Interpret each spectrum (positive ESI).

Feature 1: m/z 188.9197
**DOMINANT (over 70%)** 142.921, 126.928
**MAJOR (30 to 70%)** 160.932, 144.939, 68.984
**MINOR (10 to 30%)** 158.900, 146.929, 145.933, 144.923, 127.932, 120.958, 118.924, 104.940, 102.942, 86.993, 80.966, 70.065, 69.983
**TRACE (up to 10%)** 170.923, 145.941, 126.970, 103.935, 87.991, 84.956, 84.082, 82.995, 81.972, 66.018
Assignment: Likely inorganic or metal-containing ion. Retention time: 73 s.

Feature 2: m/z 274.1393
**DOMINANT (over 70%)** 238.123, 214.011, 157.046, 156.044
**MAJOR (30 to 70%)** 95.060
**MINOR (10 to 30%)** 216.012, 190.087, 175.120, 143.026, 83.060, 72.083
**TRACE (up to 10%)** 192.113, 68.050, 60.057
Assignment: Ion formula C11H20N3O5+; adduct and structure open. This scan alone may not settle the call. Much of the strong signal is not assigned to this ion. Retention time: 76 s.

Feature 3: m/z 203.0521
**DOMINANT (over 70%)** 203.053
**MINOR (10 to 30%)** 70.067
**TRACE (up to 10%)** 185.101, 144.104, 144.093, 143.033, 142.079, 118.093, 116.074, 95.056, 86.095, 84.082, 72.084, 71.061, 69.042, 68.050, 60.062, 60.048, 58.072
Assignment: Not annotated. Retention time: 79 s.

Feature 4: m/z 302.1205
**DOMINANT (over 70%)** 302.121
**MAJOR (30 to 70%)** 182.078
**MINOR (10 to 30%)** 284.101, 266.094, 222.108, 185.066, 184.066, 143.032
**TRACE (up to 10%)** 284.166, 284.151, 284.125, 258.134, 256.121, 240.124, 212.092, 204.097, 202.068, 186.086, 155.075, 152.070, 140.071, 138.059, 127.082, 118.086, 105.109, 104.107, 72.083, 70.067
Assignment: Ion formula C11H21NNaO7+; adduct and structure open. This ion alone may not settle the call. Retention time: 80 s.

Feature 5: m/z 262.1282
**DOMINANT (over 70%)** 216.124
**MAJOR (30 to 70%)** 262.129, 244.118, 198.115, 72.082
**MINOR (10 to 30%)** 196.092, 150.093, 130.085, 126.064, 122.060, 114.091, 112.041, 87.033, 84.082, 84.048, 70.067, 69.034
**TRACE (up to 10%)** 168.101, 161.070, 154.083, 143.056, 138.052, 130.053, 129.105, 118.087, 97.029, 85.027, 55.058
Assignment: Ion formula C11H20NO6+; adduct and structure open. This ion alone may not settle the call. Retention time: 81 s.

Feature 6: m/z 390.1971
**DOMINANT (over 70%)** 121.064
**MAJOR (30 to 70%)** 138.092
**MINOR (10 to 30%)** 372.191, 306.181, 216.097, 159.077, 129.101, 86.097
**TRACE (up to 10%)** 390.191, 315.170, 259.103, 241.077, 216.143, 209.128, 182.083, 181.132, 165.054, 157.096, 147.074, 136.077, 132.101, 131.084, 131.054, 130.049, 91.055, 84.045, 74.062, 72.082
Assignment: Small ions: 138.092 C8H12NO+, 136.077 C8H10NO+, 86.097 C5H12N+, 84.045 C4H6NO+, 72.082 C4H10N+. Retention time: 92 s.

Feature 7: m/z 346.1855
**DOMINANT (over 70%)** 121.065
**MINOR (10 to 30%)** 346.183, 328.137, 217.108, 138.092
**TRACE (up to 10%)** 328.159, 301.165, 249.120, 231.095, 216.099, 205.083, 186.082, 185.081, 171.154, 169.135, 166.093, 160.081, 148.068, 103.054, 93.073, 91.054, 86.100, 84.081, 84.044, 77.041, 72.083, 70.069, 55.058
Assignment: Small ions: 138.092 C8H12NO+, 121.065 C8H9O+, 103.054 C8H7+, 84.081 C5H10N+. Tentative formulas, best first: C16H28NO7+ (score 0.48, explains 62%). Retention time: 95 s.

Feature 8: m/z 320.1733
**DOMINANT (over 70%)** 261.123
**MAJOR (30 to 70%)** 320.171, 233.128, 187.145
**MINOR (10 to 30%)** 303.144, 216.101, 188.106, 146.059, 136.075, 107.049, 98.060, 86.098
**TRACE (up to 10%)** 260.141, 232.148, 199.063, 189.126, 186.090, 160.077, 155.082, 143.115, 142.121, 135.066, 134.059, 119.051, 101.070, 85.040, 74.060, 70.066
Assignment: Tentatively N=C(N)NCCCC1NC(=O)C(Cc2ccc(O)cc2)NC1=O or a related isomer (C15H21N5O3, [M+H]+). Retention time: 96 s.
Candidates for C15H21N5O3 [M+H]+, with the chance of each: N=C(N)NCCCC1NC(=O)C(Cc2ccc(O)cc2)NC1=O 65% | other 35%
Fragment ions: 70.066 = C4H8N+ | 85.040 = C3H5N2O+ | 86.098 = C5H12N+ | 98.060 = C5H8NO+ | 107.049 = C7H7O+ | 134.059 = C8H8NO+ | 136.075 = C8H10NO+ | 146.059 = C7H6N4+• | 155.082 = C7H11N2O2+ | 187.145 = C9H19N2O2+ | 188.106 = C12H14NO+ | 233.128 = C13H17N2O2+ loss of C2H5N3O | 261.123 = C14H17N2O3+ loss of CH5N3 | 303.144 = C15H19N4O3+ loss of NH3 | 320.171 = precursor

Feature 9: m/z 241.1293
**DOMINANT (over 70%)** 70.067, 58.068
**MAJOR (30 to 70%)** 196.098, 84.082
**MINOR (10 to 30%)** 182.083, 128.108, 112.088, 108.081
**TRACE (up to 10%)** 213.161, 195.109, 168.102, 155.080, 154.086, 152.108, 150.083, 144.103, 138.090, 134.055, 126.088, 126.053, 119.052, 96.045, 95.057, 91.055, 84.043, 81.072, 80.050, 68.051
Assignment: Precursor loses C5H7NO3 to 112.088. Small ions: 128.108 C7H14NO+, 108.081 C7H10N+, 84.082 C5H10N+, 80.050 C5H6N+. Possible markers: 84.082 (lysine or pipecolate immonium). Retention time: 97 s.

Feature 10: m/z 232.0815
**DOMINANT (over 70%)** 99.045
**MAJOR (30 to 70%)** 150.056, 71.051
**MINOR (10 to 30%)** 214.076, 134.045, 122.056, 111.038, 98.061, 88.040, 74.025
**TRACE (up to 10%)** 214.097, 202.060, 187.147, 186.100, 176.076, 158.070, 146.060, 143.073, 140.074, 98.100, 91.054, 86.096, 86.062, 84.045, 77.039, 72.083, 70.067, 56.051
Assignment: Small ions: 99.045 C5H7O2+, 88.040 C3H6NO2+, 84.045 C4H6NO+, 77.039 C6H5+. Retention time: 100 s.

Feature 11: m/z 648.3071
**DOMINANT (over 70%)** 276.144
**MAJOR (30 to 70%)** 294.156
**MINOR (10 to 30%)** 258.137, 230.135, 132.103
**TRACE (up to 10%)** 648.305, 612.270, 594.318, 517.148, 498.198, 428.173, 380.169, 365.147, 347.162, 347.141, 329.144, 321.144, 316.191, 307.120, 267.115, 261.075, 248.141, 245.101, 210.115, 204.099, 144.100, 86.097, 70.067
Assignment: Small ions: 132.103 C6H14NO2+, 86.097 C5H12N+. Retention time: 100 s.

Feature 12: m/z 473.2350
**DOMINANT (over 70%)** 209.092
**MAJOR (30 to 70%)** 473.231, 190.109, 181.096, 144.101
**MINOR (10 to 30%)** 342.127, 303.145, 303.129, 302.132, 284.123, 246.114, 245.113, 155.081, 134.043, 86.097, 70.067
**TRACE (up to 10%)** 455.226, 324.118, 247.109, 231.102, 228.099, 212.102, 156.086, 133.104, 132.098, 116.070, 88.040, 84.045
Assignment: Small ions: 116.070 C5H10NO2+, 86.097 C5H12N+, 84.045 C4H6NO+. Retention time: 101 s.

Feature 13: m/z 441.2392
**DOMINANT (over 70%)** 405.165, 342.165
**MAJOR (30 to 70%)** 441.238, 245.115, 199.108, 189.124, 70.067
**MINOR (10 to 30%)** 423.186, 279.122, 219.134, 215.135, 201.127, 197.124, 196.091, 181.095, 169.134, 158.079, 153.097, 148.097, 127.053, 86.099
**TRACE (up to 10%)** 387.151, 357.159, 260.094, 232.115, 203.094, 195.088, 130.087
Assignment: Small ions: 169.134 C9H17N2O+, 148.097 C6H14NO3+, 130.087 C6H12NO2+. Retention time: 102 s.

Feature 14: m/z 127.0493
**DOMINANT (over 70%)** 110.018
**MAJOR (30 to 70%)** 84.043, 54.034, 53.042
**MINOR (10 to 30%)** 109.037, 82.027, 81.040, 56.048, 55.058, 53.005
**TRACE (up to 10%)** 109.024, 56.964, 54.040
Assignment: Precursor loses HNCO to 84.043. Small ions: 54.034 C3H4N+. Retention time: 104 s.

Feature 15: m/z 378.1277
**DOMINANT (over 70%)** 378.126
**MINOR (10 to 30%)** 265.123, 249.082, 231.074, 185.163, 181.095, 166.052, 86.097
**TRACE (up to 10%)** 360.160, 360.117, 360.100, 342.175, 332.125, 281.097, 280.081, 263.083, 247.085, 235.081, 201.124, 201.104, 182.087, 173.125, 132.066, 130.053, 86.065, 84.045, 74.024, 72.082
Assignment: Likely formula C15H21N3O7 ([M+Na]+, ion C15H21N3NaO7+). This ion alone may not settle the call. Retention time: 105 s.
Fragment ions: 72.082 = C4H10N+ | 74.024 = C2H4NO2+ | 84.045 = C4H6NO+ | 86.097 = C5H12N+ | 130.053 = C8H6N2+• | 132.066 = C5H10NO3+ | 166.052 = C11H6N2+• | 181.095 = C7H14N2NaO2+ | 201.124 = C9H17N2O3+ | 231.074 = C10H12N2NaO3+ | 235.081 = C9H15O7+ | 281.097 = C10H16N3NaO5+• | 332.125 = C14H19N3NaO5+ loss of CH2O2 | 360.117 = C15H19N3NaO6+ loss of H2O | 378.126 = precursor

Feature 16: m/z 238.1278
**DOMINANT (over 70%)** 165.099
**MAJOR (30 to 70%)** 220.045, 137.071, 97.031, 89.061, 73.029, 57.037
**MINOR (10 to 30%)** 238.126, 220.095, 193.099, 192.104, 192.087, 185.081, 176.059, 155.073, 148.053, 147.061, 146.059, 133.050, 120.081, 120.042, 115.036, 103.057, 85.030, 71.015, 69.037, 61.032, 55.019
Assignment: Precursor loses C2H6O to 192.087. Small ions: 120.081 C8H10N+, 89.061 C4H9O2+, 73.029 C3H5O2+. Possible markers: 89.061 (polyethylene glycol unit). Retention time: 107 s.

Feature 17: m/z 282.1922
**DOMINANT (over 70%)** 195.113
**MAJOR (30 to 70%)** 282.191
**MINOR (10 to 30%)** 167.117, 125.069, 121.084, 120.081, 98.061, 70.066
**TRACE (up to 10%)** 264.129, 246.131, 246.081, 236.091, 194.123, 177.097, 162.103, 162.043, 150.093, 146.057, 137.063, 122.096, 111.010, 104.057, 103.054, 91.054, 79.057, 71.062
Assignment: Small ions: 122.096 C8H12N+. Retention time: 108 s.

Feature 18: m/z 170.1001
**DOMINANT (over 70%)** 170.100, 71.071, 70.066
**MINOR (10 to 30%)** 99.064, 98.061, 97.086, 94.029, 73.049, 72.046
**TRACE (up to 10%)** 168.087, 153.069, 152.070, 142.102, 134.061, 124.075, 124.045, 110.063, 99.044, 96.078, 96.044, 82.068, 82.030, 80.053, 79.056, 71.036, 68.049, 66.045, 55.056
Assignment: Ion formula C8H13N2O2+; adduct and structure open. The selected precursor is its M+1 isotope peak. Retention time: 111 s.

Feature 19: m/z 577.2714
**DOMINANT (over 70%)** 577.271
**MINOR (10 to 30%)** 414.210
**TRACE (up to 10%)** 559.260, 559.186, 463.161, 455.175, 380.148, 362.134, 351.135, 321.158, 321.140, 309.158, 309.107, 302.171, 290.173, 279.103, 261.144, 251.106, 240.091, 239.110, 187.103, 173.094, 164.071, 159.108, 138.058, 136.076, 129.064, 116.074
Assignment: Unknown. Retention time: 113 s.

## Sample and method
Source given for the study: vinegar
Mass spectrometer: Agilent 5977B,  TripleTOF5600
Material: commercial vinegar
Project: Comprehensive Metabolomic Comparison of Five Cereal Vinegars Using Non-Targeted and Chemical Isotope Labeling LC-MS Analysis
